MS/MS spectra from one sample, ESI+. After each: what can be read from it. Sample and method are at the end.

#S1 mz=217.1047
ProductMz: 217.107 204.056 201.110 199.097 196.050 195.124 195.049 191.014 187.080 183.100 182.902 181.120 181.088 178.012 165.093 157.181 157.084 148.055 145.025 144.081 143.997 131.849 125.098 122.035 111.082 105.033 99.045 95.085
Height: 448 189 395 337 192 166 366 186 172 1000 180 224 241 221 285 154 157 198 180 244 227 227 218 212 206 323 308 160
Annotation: Best ion formula, uncertain: C6H13N6O3+. Some main peaks are unassigned, so the spectrum may be mixed. RT 2.1 min.

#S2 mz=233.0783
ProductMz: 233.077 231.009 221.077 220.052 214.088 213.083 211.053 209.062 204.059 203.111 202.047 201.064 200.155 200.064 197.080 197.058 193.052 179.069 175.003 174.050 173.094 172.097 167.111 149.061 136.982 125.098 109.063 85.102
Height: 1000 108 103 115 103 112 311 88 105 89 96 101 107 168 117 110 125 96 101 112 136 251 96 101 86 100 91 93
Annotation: Best ion formula, uncertain: C11H14NaO4+. Another ion of the same compound would help confirm this. Some main peaks are unassigned, so the spectrum may be mixed. RT 2.2 min.

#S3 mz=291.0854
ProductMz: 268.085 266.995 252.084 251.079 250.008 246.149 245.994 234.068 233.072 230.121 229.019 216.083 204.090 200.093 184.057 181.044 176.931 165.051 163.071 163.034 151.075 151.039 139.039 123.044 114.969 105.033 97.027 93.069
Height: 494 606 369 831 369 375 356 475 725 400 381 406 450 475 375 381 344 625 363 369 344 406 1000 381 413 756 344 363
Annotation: The ion is C15H15O6+. A better scan would help confirm this. Some main peaks are unassigned, so the spectrum may be mixed. RT 2.2 min.

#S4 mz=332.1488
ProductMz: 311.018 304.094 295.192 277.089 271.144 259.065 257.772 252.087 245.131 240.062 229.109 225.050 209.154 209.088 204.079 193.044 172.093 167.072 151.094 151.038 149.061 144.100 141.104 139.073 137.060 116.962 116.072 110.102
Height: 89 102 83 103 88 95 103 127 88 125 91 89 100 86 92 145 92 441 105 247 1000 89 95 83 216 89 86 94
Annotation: Peaks explained: 252.087 C12H14NO5+, 151.038 C8H7O3+, 149.061 C9H9O2+, 137.060 C8H9O2+. Best ion formula, uncertain: C18H22NO5+. Confidence 0.54. RT 2.2 min.
Chance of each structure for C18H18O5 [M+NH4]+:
  Diethylene glycol dibenzoate, O=C(OCCOCCOC(=O)c1ccccc1)c1ccccc1 (0.13)
  other (0.87)

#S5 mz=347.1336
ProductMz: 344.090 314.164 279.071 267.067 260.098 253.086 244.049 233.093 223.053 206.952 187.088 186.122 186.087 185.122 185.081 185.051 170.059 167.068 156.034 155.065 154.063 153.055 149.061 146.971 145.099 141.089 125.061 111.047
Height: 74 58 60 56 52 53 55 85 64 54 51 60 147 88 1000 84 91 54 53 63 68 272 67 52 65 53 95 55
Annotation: Fragments: 185.081 C9H13O4+, 153.055 C8H9O3+, 125.061 C7H9O2+. Ion C15H23O9+, likely [M+H]+ of C15H22O9; structure open. Confidence 0.82. RT 2.2 min.

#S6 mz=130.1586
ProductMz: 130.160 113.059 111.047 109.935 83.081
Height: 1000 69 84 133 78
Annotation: Best ion formula, uncertain: C8H20N+. A better scan would help confirm this. RT 2.2 min.

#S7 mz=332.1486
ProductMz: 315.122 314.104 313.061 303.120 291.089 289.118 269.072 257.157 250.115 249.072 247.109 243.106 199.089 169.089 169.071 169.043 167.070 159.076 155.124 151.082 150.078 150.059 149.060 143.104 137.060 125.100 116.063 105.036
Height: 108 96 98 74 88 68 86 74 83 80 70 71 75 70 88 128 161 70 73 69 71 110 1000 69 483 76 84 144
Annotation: Assigned ions: 315.122 C18H19O5+, 167.070 C9H11O3+, 150.078 C5H12NO4+, 149.060 C9H9O2+, 137.060 C8H9O2+. Best ion formula, uncertain: C18H22NO5+. Confidence 0.57. RT 2.2 min.

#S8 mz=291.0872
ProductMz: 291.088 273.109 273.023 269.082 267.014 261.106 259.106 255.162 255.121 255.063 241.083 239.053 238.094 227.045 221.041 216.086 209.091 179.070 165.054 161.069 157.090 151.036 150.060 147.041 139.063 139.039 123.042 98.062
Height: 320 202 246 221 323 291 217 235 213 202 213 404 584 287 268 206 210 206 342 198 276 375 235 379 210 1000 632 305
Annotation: Main product ions: 179.070 C10H11O3+, 165.054 C9H9O3+, 139.039 C7H7O3+. Best ion formula, uncertain: C15H15O6+. Some main peaks are unassigned, so the spectrum may be mixed. RT 2.2 min.

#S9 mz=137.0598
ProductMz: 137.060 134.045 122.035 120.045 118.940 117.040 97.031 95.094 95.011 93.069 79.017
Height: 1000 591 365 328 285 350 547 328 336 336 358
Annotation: Best ion formula, uncertain: C8H9O2+. RT 2.2 min.

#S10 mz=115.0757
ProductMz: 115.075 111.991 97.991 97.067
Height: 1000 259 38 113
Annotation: The ion is C6H11O2+. A better scan would help confirm this. RT 2.2 min.

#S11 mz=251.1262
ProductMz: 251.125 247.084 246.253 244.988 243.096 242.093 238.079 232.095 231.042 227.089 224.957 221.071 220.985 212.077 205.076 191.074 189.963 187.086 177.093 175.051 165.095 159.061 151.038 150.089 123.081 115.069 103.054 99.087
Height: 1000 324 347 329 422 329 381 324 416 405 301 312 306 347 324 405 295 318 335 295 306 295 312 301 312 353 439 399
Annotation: Best ion formula, uncertain: C12H20NaO4+. Another ion of the same compound would help confirm this. Some main peaks are unassigned, so the spectrum may be mixed. RT 2.2 min.

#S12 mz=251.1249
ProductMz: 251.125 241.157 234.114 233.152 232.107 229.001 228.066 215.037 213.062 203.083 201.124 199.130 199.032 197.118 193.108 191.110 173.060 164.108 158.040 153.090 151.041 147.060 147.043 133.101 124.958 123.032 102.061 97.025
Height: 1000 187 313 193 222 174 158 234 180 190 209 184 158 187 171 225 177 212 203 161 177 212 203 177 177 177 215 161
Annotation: Best ion formula, uncertain: C12H20NaO4+. Another ion of the same compound would help confirm this. Some main peaks are unassigned, so the spectrum may be mixed. RT 2.3 min.

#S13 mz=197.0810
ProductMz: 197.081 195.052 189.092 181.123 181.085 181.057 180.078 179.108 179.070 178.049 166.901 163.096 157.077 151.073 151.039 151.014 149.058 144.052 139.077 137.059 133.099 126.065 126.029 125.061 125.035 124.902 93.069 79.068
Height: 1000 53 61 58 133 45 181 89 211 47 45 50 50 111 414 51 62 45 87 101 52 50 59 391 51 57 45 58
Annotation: Fragment formulas: 179.070 C10H11O3+, 151.039 C8H7O3+, 125.061 C7H9O2+. The ion is C10H13O4+. RT 2.3 min.

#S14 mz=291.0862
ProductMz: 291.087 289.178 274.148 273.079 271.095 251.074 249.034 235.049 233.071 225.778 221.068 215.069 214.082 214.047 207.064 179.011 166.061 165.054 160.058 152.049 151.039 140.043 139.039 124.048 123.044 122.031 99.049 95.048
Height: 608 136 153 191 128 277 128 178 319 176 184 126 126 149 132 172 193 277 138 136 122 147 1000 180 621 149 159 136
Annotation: Fragment formulas: 139.039 C7H7O3+, 123.044 C7H7O2+. The ion is C15H15O6+. RT 2.3 min.

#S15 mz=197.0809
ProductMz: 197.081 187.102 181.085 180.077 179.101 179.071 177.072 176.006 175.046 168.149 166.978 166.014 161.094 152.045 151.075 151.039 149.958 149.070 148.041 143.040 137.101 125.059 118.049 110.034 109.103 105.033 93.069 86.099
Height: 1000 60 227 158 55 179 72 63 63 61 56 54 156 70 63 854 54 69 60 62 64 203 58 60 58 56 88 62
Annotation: Fragment formulas: 179.071 C10H11O3+, 151.039 C8H7O3+, 125.059 C7H9O2+. Ion C10H13O4+, likely [M+H]+ of C10H12O4; structure open. Confidence 0.70. RT 2.3 min.

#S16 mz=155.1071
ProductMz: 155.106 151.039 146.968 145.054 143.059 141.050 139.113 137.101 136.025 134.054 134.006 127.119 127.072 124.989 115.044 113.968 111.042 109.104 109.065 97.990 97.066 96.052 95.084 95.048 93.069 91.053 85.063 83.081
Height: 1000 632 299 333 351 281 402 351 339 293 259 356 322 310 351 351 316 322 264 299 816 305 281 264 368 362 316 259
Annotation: Fragments: 93.069 C7H9+, 91.053 C7H7+. The ion is C9H15O2+. Some main peaks are unassigned, so the spectrum may be mixed. RT 2.4 min.

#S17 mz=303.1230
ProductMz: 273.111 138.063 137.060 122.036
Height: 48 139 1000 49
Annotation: Best ion formula, uncertain: C17H19O5+. A better scan would help confirm this. Confidence 0.80. RT 2.4 min.

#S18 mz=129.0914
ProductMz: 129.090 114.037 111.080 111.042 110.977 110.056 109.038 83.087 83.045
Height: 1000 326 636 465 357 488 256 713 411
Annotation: Fragments: 111.080 C7H11O+, 83.087 C6H11+. Ion C7H13O2+, likely [M+H]+ of C7H12O2; structure open. RT 2.4 min.

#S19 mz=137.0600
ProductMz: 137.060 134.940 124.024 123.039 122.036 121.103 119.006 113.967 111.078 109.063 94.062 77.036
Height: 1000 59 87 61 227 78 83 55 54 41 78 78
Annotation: Best ion formula, uncertain: C8H9O2+. RT 2.4 min.

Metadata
Source: Homo sapiens
Acquired on: maXis (Bruker Daltonics maXis series)
Preparation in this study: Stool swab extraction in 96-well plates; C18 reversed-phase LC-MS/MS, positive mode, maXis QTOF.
Material: human stool
Title: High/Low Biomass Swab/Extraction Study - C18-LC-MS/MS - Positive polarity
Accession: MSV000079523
